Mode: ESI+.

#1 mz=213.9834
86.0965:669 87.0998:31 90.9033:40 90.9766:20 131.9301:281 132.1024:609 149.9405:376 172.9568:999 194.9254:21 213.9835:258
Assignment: Reads as inorganic or metal-containing ion. (p = 0.80). RT 6.3 min.

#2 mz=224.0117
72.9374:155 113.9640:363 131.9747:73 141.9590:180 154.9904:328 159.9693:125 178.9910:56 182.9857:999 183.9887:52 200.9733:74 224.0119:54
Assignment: Reads as inorganic or metal-containing ion. (p = 0.80). RT 6.4 min.

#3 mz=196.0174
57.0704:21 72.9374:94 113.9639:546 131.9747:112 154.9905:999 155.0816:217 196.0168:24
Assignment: Reads as inorganic or metal-containing ion. (p = 0.80). RT 6.4 min.

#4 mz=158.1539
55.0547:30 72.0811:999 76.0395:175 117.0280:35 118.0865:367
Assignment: C9H20NO+; most likely C9H19NO as [M+H]+. No structure assigned. (p = 0.71). RT 6.4 min.
Peak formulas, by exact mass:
  72.0811 = C4H10N+ (loss of C5H10O)

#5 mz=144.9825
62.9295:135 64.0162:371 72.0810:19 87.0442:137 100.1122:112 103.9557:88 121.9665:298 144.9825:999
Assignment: Best ion formula, uncertain: C5H2N2NaS+. The call may need more than this one scan. Some main peaks are unassigned, so the spectrum may be mixed. RT 6.5 min.

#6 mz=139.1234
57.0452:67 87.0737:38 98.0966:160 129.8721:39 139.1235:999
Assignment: Ion formula C8H15N2+; adduct and structure open. This scan alone may not settle the call. (p = 0.93). RT 6.5 min.
Peak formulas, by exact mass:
  57.0452 = C2H5N2+ (loss of C6H10)
  98.0966 = C6H12N+ (loss of C2H3N)
  139.1235 = precursor

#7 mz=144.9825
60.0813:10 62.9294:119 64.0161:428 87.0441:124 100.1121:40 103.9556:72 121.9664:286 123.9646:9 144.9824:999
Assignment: No annotation. RT 6.6 min.

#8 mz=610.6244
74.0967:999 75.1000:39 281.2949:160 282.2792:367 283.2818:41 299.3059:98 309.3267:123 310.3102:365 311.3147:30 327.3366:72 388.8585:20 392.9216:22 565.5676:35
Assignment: Ranked ion formulas (unconfirmed): C38H80N3O2+ 0.85. If right, neutral C38H79N3O2, [M+H]+. If C38H80N3O2+: fragments: 327.3366 C20H43N2O+, 310.3102 C20H40NO+, 309.3267 C20H41N2+, 299.3059 C18H39N2O+, 282.2792 C18H36NO+, 281.2949 C18H37N2+, 74.0967 C4H12N+. RT 6.7 min.

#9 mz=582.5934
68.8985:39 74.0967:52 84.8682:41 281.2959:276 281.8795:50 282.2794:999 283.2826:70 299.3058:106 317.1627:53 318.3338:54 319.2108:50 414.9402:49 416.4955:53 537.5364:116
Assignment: Tentatively N-[2-(hexadecanoylamino)ethyl]octadecanamide, CCCCCCCCCCCCCCCCCC(=O)NCCNC(=O)CCCCCCCCCCCCCCC or a related isomer (C36H72N2O2, [M+NH4]+). (p = 0.62). RT 6.8 min.
Ranked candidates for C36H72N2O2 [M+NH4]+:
  0.62 N-[2-(hexadecanoylamino)ethyl]octadecanamide, CCCCCCCCCCCCCCCCCC(=O)NCCNC(=O)CCCCCCCCCCCCCCC
  0.38 not listed
Peak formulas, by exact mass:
  74.0967 = C4H12N+
  281.2959 = C18H37N2+
  282.2794 = C18H36NO+
  299.3058 = C18H39N2O+
  537.5364 = C34H69N2O2+ (loss of C2H7N)

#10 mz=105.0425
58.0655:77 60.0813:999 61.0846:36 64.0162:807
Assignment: Best ion formula, uncertain: C4H6N2Na+. This scan alone may not settle the call. RT 6.8 min.

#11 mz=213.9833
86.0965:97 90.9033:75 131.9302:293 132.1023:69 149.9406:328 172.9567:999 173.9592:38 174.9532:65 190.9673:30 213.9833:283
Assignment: Reads as inorganic or metal-containing ion. (p = 0.80). RT 7.0 min.

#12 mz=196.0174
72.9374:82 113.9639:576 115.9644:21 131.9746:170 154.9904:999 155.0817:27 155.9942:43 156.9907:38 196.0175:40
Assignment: Reads as inorganic or metal-containing ion. (p = 0.80). RT 7.0 min.

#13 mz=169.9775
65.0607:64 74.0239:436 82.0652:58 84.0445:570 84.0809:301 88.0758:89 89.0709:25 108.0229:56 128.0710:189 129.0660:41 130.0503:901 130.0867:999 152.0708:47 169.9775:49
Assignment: Fragments with one fitting formula: 74.0239 C2H4NO2+. RT 7.0 min.

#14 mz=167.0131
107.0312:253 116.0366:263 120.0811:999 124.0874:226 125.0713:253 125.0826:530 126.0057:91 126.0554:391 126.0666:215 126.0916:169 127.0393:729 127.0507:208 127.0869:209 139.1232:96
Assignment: No confident match or formula. RT 7.1 min.

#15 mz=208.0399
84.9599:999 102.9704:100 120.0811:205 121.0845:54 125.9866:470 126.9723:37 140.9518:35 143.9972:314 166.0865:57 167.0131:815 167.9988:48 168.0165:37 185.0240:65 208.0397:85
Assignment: Probably not a sample metabolite as such: calcium adduct ion, CaC7H10N3O2+. (p = 0.60). RT 7.1 min.

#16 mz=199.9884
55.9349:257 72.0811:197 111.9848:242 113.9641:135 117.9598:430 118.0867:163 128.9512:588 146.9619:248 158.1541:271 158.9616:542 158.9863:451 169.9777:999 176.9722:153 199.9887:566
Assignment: Reads as inorganic or metal-containing ion. (p = 0.80). RT 7.1 min.

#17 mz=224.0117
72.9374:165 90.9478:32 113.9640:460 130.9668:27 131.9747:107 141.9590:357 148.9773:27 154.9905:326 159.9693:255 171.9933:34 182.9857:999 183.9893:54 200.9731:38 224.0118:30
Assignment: Reads as inorganic or metal-containing ion. (p = 0.80). RT 7.2 min.

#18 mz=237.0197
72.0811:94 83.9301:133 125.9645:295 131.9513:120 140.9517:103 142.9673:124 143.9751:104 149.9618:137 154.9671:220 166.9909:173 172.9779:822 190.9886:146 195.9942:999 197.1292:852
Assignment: Reads as metal adduct ion. (p = 0.66). RT 7.2 min.

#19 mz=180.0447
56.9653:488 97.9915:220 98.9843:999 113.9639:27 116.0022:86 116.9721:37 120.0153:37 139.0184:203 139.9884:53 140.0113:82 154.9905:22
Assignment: Probably not a sample metabolite as such: calcium adduct ion, CaC6H10N3O+. (p = 0.73). RT 7.3 min.

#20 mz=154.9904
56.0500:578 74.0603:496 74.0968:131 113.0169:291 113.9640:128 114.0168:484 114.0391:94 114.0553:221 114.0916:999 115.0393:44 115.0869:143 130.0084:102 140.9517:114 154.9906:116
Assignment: No annotation. RT 7.3 min.

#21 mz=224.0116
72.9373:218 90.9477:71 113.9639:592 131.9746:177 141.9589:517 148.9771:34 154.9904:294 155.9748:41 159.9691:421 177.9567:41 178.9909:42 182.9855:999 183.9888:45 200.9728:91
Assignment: Reads as inorganic or metal-containing ion. (p = 0.80). RT 7.3 min.

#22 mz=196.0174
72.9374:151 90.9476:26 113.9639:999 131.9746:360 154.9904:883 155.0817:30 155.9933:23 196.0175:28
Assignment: Reads as inorganic or metal-containing ion. (p = 0.80). RT 7.3 min.

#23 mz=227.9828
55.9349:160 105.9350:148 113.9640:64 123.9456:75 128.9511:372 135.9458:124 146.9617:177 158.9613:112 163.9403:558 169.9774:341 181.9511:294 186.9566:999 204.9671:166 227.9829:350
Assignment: Reads as inorganic or metal-containing ion. (p = 0.80). RT 7.4 min.

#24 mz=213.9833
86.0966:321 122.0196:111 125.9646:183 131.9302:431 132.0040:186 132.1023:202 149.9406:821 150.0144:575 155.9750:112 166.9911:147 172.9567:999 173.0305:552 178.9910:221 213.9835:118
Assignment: Reads as inorganic or metal-containing ion. (p = 0.80). RT 7.4 min.

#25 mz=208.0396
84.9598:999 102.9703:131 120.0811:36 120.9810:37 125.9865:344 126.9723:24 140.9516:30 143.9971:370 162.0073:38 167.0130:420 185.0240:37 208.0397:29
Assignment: Probably not a sample metabolite as such: calcium adduct ion, CaC7H10N3O2+. (p = 0.60). RT 7.4 min.

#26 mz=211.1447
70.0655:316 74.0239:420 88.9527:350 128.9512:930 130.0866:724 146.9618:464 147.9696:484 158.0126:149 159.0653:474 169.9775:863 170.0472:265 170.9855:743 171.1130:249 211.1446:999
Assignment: Best ion formula, uncertain: C11H19N2O2+. This scan alone may not settle the call. Some main peaks are unassigned, so the spectrum may be mixed. RT 7.4 min.

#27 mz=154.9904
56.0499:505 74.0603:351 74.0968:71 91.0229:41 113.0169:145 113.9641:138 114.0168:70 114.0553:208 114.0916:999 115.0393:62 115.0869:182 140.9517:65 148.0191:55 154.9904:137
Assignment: Unassigned. RT 7.5 min.

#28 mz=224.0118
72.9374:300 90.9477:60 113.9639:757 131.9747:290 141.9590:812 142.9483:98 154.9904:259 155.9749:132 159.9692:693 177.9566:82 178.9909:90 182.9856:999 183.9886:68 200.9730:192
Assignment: Reads as inorganic or metal-containing ion. (p = 0.80). RT 7.5 min.

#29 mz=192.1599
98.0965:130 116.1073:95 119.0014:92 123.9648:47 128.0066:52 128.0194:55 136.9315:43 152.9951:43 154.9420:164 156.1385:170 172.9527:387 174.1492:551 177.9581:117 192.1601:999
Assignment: C9H22NO3+; most likely C9H21NO3 as [M+H]+. No structure assigned. (p = 0.86). RT 7.5 min.
Ranked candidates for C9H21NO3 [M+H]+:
  0.24 Triisopropanolamine, CC(O)CN(CC(C)O)CC(C)O
  0.76 not listed
Peak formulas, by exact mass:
  98.0965 = C6H12N+ (loss of C3H10O3)
  116.1073 = C6H14NO+ (loss of C3H8O2)
  156.1385 = C9H18NO+ (loss of 2 H2O)
  174.1492 = C9H20NO2+ (loss of H2O)
  192.1601 = precursor

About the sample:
Species: Staphylococcus aureus
Acquired on: Q Exactive
Preparation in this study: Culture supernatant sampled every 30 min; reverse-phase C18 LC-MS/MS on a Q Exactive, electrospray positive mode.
Strain: USA300
Medium: RPMI + 10% LB
Material: culture supernatant
Time: 120 min
Method: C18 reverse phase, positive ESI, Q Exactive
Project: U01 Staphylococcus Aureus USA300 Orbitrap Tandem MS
